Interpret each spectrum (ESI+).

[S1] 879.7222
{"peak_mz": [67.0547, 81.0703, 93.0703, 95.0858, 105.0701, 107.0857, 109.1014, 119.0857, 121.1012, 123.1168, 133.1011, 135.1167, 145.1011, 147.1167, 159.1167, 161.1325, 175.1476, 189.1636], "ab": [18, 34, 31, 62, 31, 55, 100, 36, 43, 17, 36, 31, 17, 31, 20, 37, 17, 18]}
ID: Low-mass fragments fit 161.1325 C12H17+, 159.1167 C12H15+, 147.1167 C11H15+, 145.1011 C11H13+, 135.1167 C10H15+, 133.1011 C10H13+, 123.1168 C9H15+, 119.0857 C9H11+, 109.1014 C8H13+, 107.0857 C8H11+, 105.0701 C8H9+, 95.0858 C7H11+, 93.0703 C7H9+, 81.0703 C6H9+, 67.0547 C5H7+. It comes off at 7.8 min.

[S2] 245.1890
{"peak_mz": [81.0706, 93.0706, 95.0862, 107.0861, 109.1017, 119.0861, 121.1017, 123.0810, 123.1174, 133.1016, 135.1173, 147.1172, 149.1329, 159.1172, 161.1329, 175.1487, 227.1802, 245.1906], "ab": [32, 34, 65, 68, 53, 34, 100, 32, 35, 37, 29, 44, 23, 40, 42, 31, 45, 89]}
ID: Low-mass fragments fit 161.1329 C12H17+, 159.1172 C12H15+, 149.1329 C11H17+, 147.1172 C11H15+, 135.1173 C10H15+, 133.1016 C10H13+, 123.1174 C9H15+, 123.0810 C8H11O+, 119.0861 C9H11+, 109.1017 C8H13+, 107.0861 C8H11+. It comes off at 7.8 min.

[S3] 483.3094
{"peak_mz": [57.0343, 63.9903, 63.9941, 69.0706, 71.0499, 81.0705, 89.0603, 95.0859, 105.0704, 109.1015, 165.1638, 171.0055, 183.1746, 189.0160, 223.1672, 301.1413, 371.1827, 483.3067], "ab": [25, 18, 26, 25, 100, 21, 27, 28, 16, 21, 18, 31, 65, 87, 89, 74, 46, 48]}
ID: Low-mass fragments fit 165.1638 C12H21+, 109.1015 C8H13+, 105.0704 C8H9+, 95.0859 C7H11+, 89.0603 C4H9O2+, 81.0705 C6H9+. Possible markers: 89.0603 (polyethylene glycol unit). It comes off at 7.9 min.

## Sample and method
Species: Euphorbiaceae
Mass spectrometer: Q-Exactive Plus
Preparation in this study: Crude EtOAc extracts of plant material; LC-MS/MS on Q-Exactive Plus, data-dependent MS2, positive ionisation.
Method: Q-Exactive Plus, ddMS2, positive mode
Material: plant crude extract
Setting: New Caledonia
Extract: ethyl acetate
Data set: New Caledonian Euphorbiaceae part2
Repository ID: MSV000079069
